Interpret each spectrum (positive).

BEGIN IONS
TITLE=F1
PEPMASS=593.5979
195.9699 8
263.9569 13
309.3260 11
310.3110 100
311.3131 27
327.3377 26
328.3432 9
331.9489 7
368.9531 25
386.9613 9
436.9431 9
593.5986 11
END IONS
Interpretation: Ion formula probably C38H77N2O2+. A better scan would help confirm this. Elutes at 716 s.

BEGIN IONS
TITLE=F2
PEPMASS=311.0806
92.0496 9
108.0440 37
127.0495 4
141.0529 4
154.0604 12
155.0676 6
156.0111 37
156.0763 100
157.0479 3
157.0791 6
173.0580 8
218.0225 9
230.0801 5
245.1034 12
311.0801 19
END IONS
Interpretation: Likely Sulfadimethoxine, COc1cc(NS(=O)(=O)c2ccc(N)cc2)nc(OC)n1 (C12H14N4O4S, [M+H]+). Class: Benzene and substituted derivatives. (p = 0.79). Elutes at 260 s.
Peaks: 92.0496 C6H6N+ from *c1ccc(N)cc1; 108.0440 C6H6NO+; 154.0604 C6H8N3O2+ from *Nc1cc(OC)nc(OC)n1; 156.0111 C6H6NO2S+ from *S(=O)(=O)c1ccc(N)cc1; 156.0763 C6H10N3O2+ from *Nc1cc(OC)nc(OC)n1; 218.0225 C6H8N3O4S+ from *S(=O)(=O)Nc1cc(OC)nc(OC)n1; 311.0801 C12H15N4O4S+ (precursor)
Structure candidates for C12H14N4O4S [M+H]+, most likely first: Sulfadimethoxine, COc1cc(NS(=O)(=O)c2ccc(N)cc2)nc(OC)n1: 0.79; sulphamoprine, COc1cc(OC)nc(NS(=O)(=O)c2ccc(N)cc2)n1: 0.09; Sulfadoxine, COc1ncnc(NS(=O)(=O)c2ccc(N)cc2)c1OC: 0.05; other: 0.07

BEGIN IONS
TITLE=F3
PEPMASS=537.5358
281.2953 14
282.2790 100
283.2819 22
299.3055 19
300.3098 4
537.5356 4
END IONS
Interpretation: [M+H]+ of C34H68N2O2; a weak lead is N-[2-(hexadecanoylamino)ethyl]hexadecanamide, CCCCCCCCCCCCCCCC(=O)NCCNC(=O)CCCCCCCCCCCCCCC or something close to it. Class: Fatty Acyls. (p = 0.68). Elutes at 719 s.
Peaks: 282.2790 C18H36NO+; 299.3055 C18H39N2O+; 537.5356 C34H69N2O2+ (precursor)
Structure candidates for C34H68N2O2 [M+H]+, most likely first: N-[2-(hexadecanoylamino)ethyl]hexadecanamide, CCCCCCCCCCCCCCCC(=O)NCCNC(=O)CCCCCCCCCCCCCCC: 0.68; other: 0.32

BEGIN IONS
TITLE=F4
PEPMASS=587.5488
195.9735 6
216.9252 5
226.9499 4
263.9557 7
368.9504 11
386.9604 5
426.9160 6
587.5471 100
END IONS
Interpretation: Likely inorganic or metal-containing ion. (p = 0.80). Elutes at 785 s.

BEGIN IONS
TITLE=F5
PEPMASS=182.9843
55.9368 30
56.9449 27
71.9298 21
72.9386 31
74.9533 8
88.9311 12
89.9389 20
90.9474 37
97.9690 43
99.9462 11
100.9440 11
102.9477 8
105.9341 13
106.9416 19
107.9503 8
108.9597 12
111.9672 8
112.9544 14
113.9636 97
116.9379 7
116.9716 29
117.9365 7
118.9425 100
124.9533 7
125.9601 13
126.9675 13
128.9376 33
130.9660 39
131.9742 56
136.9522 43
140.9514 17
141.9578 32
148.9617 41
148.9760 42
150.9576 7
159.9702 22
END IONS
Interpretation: Likely inorganic or metal-containing ion. (p = 0.80). Elutes at 801 s.

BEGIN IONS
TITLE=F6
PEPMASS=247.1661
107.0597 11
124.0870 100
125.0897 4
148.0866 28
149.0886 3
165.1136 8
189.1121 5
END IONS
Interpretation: Ion formula probably C12H19N6+. (p = 0.74). Elutes at 789 s.
Peaks: 107.0597 C6H7N2+; 124.0870 C6H10N3+; 148.0866 C8H10N3+; 165.1136 C8H13N4+; 189.1121 C10H13N4+

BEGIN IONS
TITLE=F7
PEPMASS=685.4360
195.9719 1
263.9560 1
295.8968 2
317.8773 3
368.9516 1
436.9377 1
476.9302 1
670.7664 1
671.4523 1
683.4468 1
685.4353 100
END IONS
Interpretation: Ion formula probably C42H63NaO4P+. This ion alone may not settle the call. Elutes at 704 s.

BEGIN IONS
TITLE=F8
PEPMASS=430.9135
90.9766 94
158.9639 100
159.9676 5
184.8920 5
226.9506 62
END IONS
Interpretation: Likely salt cluster ion: C6H6O12Na7+. (p = 0.84). Elutes at 791 s.

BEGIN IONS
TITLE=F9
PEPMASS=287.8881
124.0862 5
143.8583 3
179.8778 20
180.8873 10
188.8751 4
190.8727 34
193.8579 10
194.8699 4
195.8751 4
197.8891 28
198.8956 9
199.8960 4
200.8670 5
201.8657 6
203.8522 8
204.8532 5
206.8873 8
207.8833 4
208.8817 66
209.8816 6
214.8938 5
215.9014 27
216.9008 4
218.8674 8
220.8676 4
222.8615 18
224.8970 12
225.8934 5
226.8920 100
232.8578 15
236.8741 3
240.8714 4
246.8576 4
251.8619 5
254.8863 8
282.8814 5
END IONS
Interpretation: Likely inorganic or metal-containing ion. (p = 0.80). Elutes at 798 s.

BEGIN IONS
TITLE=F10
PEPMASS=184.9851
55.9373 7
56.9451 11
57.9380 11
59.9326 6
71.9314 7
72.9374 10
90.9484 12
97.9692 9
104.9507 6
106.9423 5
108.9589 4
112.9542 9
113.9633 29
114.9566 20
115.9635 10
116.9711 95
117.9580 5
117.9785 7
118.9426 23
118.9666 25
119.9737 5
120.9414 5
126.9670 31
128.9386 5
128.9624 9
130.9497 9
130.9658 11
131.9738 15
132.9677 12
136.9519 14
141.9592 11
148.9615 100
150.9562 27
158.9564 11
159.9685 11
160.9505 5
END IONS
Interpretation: Likely inorganic or metal-containing ion. (p = 0.80). Elutes at 796 s.

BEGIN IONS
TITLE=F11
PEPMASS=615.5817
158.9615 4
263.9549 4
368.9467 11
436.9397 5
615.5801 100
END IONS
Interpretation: Likely inorganic or metal-containing ion. (p = 0.65). Elutes at 711 s.

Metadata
Instrument: maXis
Method: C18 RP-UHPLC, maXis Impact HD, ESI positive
Run type: blank
Dataset: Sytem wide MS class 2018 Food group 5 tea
